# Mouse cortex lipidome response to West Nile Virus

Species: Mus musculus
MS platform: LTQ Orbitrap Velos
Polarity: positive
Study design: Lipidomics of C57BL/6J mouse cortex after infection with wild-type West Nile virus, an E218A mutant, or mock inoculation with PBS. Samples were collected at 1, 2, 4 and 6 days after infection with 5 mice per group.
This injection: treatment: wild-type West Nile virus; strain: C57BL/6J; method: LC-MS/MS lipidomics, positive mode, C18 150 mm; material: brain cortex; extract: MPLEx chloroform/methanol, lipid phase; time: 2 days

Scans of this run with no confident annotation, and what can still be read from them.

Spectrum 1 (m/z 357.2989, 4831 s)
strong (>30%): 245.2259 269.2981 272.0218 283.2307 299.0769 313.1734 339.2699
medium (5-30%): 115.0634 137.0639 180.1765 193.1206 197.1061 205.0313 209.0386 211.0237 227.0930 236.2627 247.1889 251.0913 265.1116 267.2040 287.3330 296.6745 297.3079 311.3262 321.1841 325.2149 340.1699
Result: Tentative composition C21H41O4+.

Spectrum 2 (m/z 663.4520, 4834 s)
strong (>30%): 495.2650 [C30H40O4P+] 551.3281 [C34H48O4P+]
medium (5-30%): 439.2028 [C26H32O4P+] 607.3901 [C38H56O4P+]
weak (<5%): 663.4534 [C42H64O4P+ (precursor)]
Result: Likely Tris(2,4-di-tert-butylphenyl)phosphate, CC(C)(C)c1ccc(OP(=O)(Oc2ccc(C(C)(C)C)cc2C(C)(C)C)Oc2ccc(C(C)(C)C)cc2C(C)(C)C)c(C(C)(C)C)c1 (C42H63O4P, [M+H]+). Likely class: Organic phosphoric acids and derivatives. (p = 0.80).
Possible structures for C42H63O4P [M+H]+ (probability): Tris(2,4-di-tert-butylphenyl)phosphate, CC(C)(C)c1ccc(OP(=O)(Oc2ccc(C(C)(C)C)cc2C(C)(C)C)Oc2ccc(C(C)(C)C)cc2C(C)(C)C)c(C(C)(C)C)c1 80% | tris(3,5-ditert-butylphenyl) phosphate, CC(C)(C)c1cc(OP(=O)(Oc2cc(C(C)(C)C)cc(C(C)(C)C)c2)Oc2cc(C(C)(C)C)cc(C(C)(C)C)c2)cc(C(C)(C)C)c1 4% | not listed 16%

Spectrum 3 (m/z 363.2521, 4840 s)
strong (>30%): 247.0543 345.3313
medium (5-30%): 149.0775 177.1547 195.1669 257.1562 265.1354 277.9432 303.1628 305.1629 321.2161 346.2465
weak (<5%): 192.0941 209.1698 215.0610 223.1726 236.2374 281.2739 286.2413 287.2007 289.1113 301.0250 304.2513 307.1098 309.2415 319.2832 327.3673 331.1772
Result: Tentative composition C22H35O4+. This scan alone may not settle the call. Some main peaks are unassigned, so the spectrum may be mixed.

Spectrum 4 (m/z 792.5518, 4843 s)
strong (>30%): 651.5479 [C40H76O4P+]
medium (5-30%): 749.6204
weak (<5%): 264.2479 508.1723 535.7194 605.2603 612.6827 614.6316 630.7111 649.7104 650.7178 652.5635 662.3872 669.7972 718.3788 732.5343 746.4382 748.7047 750.7581 761.3054 774.4968 775.9299
Result: The ion is C45H79NO8P+. Likely class: Glycerophospholipids. This scan alone may not settle the call. (p = 0.97)

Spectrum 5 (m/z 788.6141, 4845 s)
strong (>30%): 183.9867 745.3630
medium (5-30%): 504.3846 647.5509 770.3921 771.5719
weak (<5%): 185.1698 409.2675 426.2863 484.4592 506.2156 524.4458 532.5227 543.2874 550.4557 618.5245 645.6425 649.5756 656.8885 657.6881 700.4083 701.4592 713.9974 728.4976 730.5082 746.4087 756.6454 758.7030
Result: Tentative composition C44H87NO8P+.

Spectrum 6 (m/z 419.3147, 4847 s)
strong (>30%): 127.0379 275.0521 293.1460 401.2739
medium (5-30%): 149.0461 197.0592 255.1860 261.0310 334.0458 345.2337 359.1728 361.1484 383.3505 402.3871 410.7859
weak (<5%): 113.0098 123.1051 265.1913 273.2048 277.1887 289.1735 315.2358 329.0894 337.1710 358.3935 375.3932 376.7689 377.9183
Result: Tentative composition C26H43O4+. This scan alone may not settle the call. Some main peaks are unassigned, so the spectrum may be mixed.

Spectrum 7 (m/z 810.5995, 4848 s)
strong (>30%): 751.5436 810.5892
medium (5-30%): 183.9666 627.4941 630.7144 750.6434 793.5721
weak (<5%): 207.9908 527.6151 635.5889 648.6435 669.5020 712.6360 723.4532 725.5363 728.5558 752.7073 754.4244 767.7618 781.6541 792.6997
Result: Tentative composition C46H85NO8P+. This scan alone may not settle the call.

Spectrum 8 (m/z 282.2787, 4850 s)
strong (>30%): 247.2420 [C18H31+] 265.2525 [C18H33O+] 282.2791 [C18H36NO+ (precursor)]
medium (5-30%): 95.0856 [C7H11+] 97.1012 [C7H13+] 100.0757 [C5H10NO+] 109.1012 [C8H13+] 111.0805 [C7H11O+] 111.1169 [C8H15+] 114.0913 [C6H12NO+] 121.1012 [C9H13+] 123.1168 [C9H15+] 128.1069 [C7H14NO+] 135.1168 [C10H15+] 139.1117 [C9H15O+] 142.1225 [C8H16NO+] 149.1325 [C11H17+] 156.1382 [C9H18NO+] 163.1480 177.1636
weak (<5%): 97.0649 [C6H9O+] 107.0855 [C8H11+] 125.0961 [C8H13O+] 125.1325 [C9H17+] 153.1274 [C10H17O+] 170.1539 [C10H20NO+] 184.1694 [C11H22NO+] 191.1793
Result: Tentatively the lipid FA 18:1 amide (C18H35NO, [M+H]+). (p = 0.53)

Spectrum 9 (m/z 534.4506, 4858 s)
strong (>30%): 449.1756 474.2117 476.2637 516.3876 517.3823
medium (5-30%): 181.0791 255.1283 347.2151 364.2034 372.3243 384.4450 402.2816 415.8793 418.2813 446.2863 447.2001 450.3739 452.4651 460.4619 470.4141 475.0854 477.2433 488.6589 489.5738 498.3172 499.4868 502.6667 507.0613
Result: Tentative composition C33H60NO4+. This scan alone may not settle the call. Some main peaks are unassigned, so the spectrum may be mixed.

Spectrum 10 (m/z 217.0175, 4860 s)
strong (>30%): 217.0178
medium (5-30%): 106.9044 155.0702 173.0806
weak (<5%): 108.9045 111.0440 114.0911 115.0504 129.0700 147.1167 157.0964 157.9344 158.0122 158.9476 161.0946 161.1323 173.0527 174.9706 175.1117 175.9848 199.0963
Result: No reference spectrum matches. No confident formula. Neutral losses: C3H6 to 174.9706. Low-mass fragments fit 111.0440 C6H7O2+.

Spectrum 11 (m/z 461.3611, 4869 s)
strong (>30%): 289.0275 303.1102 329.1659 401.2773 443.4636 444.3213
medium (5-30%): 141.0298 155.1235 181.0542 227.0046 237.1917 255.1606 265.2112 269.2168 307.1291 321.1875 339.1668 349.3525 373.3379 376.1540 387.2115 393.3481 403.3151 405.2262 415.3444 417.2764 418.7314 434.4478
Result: Tentative composition C29H49O4+. This scan alone may not settle the call.

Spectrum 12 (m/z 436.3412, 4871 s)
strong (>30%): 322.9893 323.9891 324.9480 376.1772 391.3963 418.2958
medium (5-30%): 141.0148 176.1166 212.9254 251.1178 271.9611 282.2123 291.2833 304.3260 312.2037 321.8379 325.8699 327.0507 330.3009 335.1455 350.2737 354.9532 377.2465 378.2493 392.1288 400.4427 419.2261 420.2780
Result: Tentative composition C26H46NO4+. Some main peaks are unassigned, so the spectrum may be mixed.

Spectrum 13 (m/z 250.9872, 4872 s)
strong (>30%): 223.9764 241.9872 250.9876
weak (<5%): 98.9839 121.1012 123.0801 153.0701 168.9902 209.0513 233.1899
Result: Reads as inorganic or metal-containing ion. (p = 0.80)

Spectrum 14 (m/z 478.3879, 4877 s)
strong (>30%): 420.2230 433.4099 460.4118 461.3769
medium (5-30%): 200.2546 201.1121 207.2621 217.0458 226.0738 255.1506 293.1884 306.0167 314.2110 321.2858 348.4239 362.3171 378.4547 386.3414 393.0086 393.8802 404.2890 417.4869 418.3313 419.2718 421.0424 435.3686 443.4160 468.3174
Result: Tentative composition C29H52NO4+.

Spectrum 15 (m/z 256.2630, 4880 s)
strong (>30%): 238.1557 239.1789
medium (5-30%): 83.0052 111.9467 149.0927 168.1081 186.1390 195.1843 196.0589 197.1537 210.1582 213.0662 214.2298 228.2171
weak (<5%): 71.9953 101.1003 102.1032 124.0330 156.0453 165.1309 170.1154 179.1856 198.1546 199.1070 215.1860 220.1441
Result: Tentative composition C16H34NO+. This scan alone may not settle the call.

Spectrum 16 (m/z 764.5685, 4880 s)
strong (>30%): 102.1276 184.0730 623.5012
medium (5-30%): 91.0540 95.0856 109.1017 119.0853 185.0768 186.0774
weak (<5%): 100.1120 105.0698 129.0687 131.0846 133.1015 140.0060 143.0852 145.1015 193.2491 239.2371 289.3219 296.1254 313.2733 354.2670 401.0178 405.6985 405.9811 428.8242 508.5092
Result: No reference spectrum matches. No confident formula. Low-mass fragments fit 119.0853 C9H11+, 109.1017 C8H13+, 102.1276 C6H16N+, 95.0856 C7H11+, 91.0540 C7H7+.

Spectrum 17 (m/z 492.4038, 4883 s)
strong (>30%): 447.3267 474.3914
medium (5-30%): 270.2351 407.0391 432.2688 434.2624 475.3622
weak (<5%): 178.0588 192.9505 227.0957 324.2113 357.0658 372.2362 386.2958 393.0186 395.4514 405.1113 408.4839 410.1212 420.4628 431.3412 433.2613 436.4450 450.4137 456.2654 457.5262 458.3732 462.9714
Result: Tentative composition C30H54NO4+.

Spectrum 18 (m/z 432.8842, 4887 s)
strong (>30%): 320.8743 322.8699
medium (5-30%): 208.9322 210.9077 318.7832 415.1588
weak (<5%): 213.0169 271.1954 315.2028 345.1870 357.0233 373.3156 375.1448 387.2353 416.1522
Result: Reads as inorganic or metal-containing ion. This scan alone may not settle the call. (p = 0.74)

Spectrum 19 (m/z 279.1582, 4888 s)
strong (>30%): 149.0231 [C8H5O3+]
medium (5-30%): 93.0698 [C7H9+] 95.0856 [C7H11+] 97.1011 [C7H13+] 106.8505 107.0856 [C8H11+] 109.1010 [C8H13+] 111.0801 [C7H11O+] 121.1011 [C9H13+] 123.0801 [C8H11O+] 123.1169 [C9H15+] 135.0802 [C9H11O+] 137.0961 [C9H13O+] 137.1327 [C10H17+] 139.1124 [C9H15O+] 151.1119 [C10H15O+] 151.1485 [C11H19+] 159.1171 [C12H15+] 163.1112 [C11H15O+] 191.1051 201.0453 219.0557 221.1152 228.2277 261.1056 261.1396 261.1754 261.2179
Result: Ion C16H23O4+, likely [M+H]+ of C16H22O4; structure open. Likely class: Benzene and substituted derivatives. (p = 0.90).
Possible structures for C16H22O4 [M+H]+ (probability): Dibutyl phthalate, CCCCOC(=O)c1ccccc1C(=O)OCCCC 7% | Octyl hydrogen phthalate, CCCCCCCCOC(=O)c1ccccc1C(=O)O 4% | not listed 89%
